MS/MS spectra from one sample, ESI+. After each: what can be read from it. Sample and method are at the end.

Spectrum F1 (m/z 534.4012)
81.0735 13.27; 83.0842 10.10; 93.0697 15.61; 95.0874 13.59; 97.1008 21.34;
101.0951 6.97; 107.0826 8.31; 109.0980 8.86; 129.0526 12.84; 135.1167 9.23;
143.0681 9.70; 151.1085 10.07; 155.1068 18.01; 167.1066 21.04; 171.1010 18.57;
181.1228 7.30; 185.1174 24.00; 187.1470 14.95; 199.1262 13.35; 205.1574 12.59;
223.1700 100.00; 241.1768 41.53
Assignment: Fragments with one fitting formula: 97.1008 C7H13+, 83.0842 C6H11+. No formula scored well. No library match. tR 23.0 min.

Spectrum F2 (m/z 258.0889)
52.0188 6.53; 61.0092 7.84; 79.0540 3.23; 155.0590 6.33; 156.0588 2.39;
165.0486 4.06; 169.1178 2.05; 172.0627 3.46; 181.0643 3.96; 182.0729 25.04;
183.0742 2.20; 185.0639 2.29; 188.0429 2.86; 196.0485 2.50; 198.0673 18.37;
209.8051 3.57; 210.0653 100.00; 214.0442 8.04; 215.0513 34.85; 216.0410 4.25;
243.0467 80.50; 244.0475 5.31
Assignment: Reads as calcium adduct ion (CaC12H19O2Na+). tR 23.0 min.

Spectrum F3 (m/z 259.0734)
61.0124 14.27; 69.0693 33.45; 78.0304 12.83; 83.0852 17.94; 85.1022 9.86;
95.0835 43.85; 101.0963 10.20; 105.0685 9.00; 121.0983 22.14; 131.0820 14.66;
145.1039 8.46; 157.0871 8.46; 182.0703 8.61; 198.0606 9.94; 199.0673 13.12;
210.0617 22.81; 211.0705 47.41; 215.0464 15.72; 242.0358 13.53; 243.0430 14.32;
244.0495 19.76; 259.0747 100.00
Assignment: Ion formula probably C13H12N3OS+. What was isolated is the M+1 isotope of that ion. tR 23.0 min.

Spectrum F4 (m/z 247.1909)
57.0697 45.39 C4H9+; 69.0693 43.92 C5H9+; 71.0860 44.63 C5H11+; 73.0644 6.82 C4H9O+; 81.0712 100.00 C6H9+;
85.0994 1.71; 95.0888 26.73; 111.1174 6.95 C8H15+; 137.1326 7.89 C10H17+; 173.1499 17.72;
201.1586 8.45
Assignment: Tentatively the lipid MG 10:0 (C13H26O4, [M+H]+). tR 25.0 min.

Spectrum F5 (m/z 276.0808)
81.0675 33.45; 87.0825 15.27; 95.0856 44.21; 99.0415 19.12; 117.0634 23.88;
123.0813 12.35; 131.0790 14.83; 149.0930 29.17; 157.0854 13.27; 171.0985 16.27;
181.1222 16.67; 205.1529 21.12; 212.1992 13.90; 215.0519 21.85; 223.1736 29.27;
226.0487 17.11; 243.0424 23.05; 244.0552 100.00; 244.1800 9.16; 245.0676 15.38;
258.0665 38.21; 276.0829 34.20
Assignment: [M+H]+ of C13H13N3O2S; best candidate, uncertain: Collismycin A, COc1cc(-c2ccccn2)nc(C=NO)c1SC. tR 23.1 min.

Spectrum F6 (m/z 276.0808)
61.0049 6.16; 110.1026 16.04; 140.1422 14.37; 168.0427 45.51 C11H6NO+; 173.1267 21.96;
184.9831 6.34; 198.0642 9.50 C11H8N3O+ loss of C2H6OS; 201.0380 6.29 C12H9OS+ loss of CH5N3O; 215.0418 9.96; 216.0396 24.63;
229.0409 18.19 C12H9N2OS+ loss of CH5NO; 233.0535 3.28; 242.0359 28.37 C12H8N3OS+ loss of CH6O; 242.2053 4.46; 243.0444 13.24;
243.1562 4.93; 244.0506 77.00 C12H10N3OS+ loss of CH4O; 246.1522 3.47; 247.1337 4.92; 258.0665 19.29 C13H12N3OS+ loss of H2O;
259.2335 4.21; 276.0815 100.00 C13H14N3O2S+ precursor
Assignment: [M+H]+ of C13H13N3O2S; best candidate, uncertain: Collismycin A, COc1cc(-c2ccccn2)nc(C=NO)c1SC. tR 24.6 min.
Possible structures for C13H13N3O2S [M+H]+ (probability): 0.56 Collismycin A, COc1cc(-c2ccccn2)nc(C=NO)c1SC; 0.03 CSc1c(O)cc(-c2cc(C)ccn2)nc1C=NO (in silico); 0.41 none of these

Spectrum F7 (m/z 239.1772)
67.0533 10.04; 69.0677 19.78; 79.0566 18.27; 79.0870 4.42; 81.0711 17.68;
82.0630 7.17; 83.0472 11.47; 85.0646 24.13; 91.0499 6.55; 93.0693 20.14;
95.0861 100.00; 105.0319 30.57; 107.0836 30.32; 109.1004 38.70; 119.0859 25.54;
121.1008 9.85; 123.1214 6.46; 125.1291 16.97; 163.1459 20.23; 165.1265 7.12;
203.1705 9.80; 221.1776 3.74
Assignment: Fragments with one fitting formula: 95.0861 C7H11+, 81.0711 C6H9+. Formula candidates: C13H23N2O2+ (score 0.13, explains 70%). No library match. tR 24.8 min.

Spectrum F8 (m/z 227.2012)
57.0688 23.34 C4H9+; 67.0578 11.35; 69.0725 17.03; 69.9001 9.12; 71.0845 56.10 C5H11+;
73.0656 17.69 C4H9O+; 79.0576 15.77; 81.0704 38.89 C6H9+; 83.0482 20.15 C5H7O+; 93.0654 30.22;
95.0852 100.00 C7H11+; 97.0994 20.68 C7H13+; 100.0761 6.39; 101.0583 47.46 C5H9O2+; 107.0863 32.89 C8H11+;
107.1244 4.48; 109.1020 46.70 C8H13+; 111.1201 16.38; 135.1144 29.52; 155.0832 24.71;
227.2006 86.77 C14H27O2+ precursor
Assignment: Likely formula C14H26O2 ([M+H]+, ion C14H27O2+). tR 24.8 min.

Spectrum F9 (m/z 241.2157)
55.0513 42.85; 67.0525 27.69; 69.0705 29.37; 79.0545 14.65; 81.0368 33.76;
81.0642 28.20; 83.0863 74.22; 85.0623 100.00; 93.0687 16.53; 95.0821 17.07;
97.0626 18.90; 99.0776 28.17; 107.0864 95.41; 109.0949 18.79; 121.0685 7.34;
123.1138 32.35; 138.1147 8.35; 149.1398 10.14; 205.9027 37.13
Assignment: Ion formula probably C15H29O2+. Some main peaks are unassigned, so the spectrum may be mixed. tR 24.2 min.

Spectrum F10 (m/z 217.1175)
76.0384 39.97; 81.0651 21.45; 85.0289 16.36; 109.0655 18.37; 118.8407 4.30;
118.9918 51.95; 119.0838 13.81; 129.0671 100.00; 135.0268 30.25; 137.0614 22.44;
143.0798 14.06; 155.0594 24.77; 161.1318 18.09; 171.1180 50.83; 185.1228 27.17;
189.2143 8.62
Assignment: Fragments with one fitting formula: 85.0289 C4H5O2+, 76.0384 C2H6NO2+. No formula scored well. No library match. tR 23.6 min.

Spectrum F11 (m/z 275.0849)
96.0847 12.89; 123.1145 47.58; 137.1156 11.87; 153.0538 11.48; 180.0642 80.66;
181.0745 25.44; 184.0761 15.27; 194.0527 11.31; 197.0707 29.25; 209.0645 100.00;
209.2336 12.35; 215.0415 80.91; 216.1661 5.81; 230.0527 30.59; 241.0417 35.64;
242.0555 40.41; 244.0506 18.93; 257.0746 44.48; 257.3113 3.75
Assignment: Precursor loses H2O to 257.0746. Formula candidates: C8H16N2NaO7+ (score 0.62, explains 63%); C10H15N2O7+ (score 0.08, explains 58%). If right, neutral C8H16N2O7, [M+Na]+. Under C8H16N2NaO7+: fragments: 257.0746 C8H14N2NaO6+, 209.0645 C7H13O7+, 180.0642 C7H11NNaO3+, 153.0538 C6H10NaO3+. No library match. tR 24.4 min.

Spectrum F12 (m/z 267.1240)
57.0336 36.91 C3H5O+; 57.0670 56.30; 69.0319 100.00 C4H5O+; 93.0715 24.44 C7H9+; 121.0654 44.53 C8H9O+;
123.1185 25.17 C9H15+; 205.0864 44.24 C12H13O3+ loss of C2H6O2; 235.8557 12.30
Assignment: Ion formula probably C14H19O5+. tR 24.0 min.
Possible structures for C14H20O6 [M+H-H2O]+ (probability): 0.20 Aspinolide B, CC=CC(=O)OC1C=CC(O)C(O)CCC(=O)OC1C; 0.80 none of these

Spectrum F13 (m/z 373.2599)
57.0698 6.95 C4H9+; 67.0528 7.38 C5H7+; 71.0465 4.01; 73.0660 6.43 C4H9O+; 81.0654 1.50;
93.0685 4.63 C7H9+; 107.0795 3.22; 109.0996 100.00 C8H13+; 127.1148 3.82; 133.0963 18.07;
255.1092 2.69; 262.9796 1.10; 321.9642 5.87
Assignment: Ion formula probably C20H37O6+. tR 24.7 min.
Possible structures for C20H36O6 [M+H]+ (probability): 0.41 4,7-di(butanoyloxy)octyl butanoate, CCCC(=O)OCCCC(CCC(C)OC(=O)CCC)OC(=O)CCC; 0.59 none of these

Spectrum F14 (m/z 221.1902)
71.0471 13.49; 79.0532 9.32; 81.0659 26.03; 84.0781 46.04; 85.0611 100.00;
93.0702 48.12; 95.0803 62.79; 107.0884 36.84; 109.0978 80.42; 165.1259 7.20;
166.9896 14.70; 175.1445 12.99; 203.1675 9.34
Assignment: Ion formula C15H25O+; adduct and structure open. Some main peaks are unassigned, so the spectrum may be mixed. tR 24.9 min.

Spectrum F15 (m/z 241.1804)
55.0541 100.00 C4H7+; 69.0694 64.16 C5H9+; 81.0704 21.01 C6H9+; 91.0576 52.69; 93.0714 38.84 C7H9+;
99.0434 13.67 C5H7O2+; 109.1011 47.00 C8H13+; 121.0944 80.18; 123.0793 32.74 C8H11O+; 129.0523 30.57;
137.1310 8.64 C10H17+; 147.1191 50.73; 160.0051 7.31; 167.1047 39.16 C10H15O2+ loss of C4H10O; 185.1138 15.22;
223.1649 63.43
Assignment: Ion formula probably C14H25O3+. tR 23.4 min.

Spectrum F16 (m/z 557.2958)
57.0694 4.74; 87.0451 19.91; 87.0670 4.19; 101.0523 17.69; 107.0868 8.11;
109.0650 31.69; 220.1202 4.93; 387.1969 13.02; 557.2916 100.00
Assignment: Fragments with one fitting formula: 107.0868 C8H11+, 87.0451 C4H7O2+, 57.0694 C4H9+. No formula scored well. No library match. tR 24.5 min.

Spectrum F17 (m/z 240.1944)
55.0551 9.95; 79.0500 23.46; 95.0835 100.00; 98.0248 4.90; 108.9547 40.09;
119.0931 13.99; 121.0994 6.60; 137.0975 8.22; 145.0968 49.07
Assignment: Fragments with one fitting formula: 137.0975 C9H13O+, 55.0551 C4H7+. No formula scored well. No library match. tR 23.3 min.

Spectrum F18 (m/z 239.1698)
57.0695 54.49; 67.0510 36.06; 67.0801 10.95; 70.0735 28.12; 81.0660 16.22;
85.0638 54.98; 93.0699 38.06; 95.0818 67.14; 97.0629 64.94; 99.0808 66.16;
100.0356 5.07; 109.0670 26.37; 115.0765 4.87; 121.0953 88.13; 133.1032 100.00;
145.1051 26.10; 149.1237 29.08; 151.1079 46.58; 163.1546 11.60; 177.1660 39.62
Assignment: Fragments with one fitting formula: 163.1546 C6H19N4O+, 121.0953 C4H13N2O2+, 57.0695 C4H9+. No formula scored well. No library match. tR 24.8 min.

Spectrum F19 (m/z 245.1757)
55.0556 19.13 C4H7+; 57.0718 100.00; 69.0700 52.98 C5H9+; 71.0271 5.05; 81.0636 6.79;
83.0856 55.96 C6H11+; 93.0741 7.80; 95.0818 17.82; 97.1014 58.45 C7H13+; 107.0851 13.59 C8H11+;
109.0929 6.12; 123.1117 31.03; 125.0914 16.20; 131.0845 24.54 C10H11+; 163.1472 10.17 C12H19+ loss of CH6O4;
173.1311 19.06 C13H17+ loss of H8O4; 227.1569 11.66; 227.1839 8.15
Assignment: Likely formula C13H24O4 ([M+H]+, ion C13H25O4+). tR 23.4 min.
Possible structures for C13H24O4 [M+H]+ (probability): 0.21 1,4-Nonanediol diacetate, CCCCCC(CCCOC(C)=O)OC(C)=O; 0.05 CC1CCC(C(C)C)C(OC(=O)OCCO)C1; 0.74 none of these

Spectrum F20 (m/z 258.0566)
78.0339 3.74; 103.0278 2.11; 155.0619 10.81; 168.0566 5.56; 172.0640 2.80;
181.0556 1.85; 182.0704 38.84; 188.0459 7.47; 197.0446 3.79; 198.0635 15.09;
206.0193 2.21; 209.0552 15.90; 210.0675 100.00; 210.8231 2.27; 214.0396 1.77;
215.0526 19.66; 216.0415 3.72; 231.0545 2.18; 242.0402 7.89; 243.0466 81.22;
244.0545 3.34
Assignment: Ion formula probably C12H13NNaO2S+. Another ion of the same compound would help confirm this. tR 23.0 min.

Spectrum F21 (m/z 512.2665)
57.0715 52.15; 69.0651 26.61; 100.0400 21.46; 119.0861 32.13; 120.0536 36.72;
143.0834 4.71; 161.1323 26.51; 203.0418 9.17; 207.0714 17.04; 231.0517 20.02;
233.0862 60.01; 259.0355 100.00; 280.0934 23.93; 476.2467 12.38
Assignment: Precursor loses 2 H2O to 476.2467. Fragments with one fitting formula: 100.0400 C4H6NO2+, 57.0715 C4H9+. No formula scored well. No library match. tR 24.1 min.

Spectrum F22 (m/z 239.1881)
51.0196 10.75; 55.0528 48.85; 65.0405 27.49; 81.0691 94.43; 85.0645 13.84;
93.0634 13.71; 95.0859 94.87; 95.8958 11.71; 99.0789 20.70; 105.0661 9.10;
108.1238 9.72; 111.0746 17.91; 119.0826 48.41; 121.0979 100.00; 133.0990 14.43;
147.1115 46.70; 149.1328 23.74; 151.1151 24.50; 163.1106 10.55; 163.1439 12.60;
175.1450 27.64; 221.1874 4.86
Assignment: No formula scored well. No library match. tR 24.9 min.

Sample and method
Sample origin: Nocardia sp.
Instrument: 6530A Q-TOF LC/MS
Study design: Extracts of environmental Streptomyces and Nocardia actinobacterial isolates from Mexico were profiled by LC-MS/MS for natural products discovery. The design is a survey of isolates without treatment groups.
Run details: latitude and longitude as deposited: 26.59 N, 102.03 W; strain: CC227C
Data set: Mexican Actinobacterial Isolates
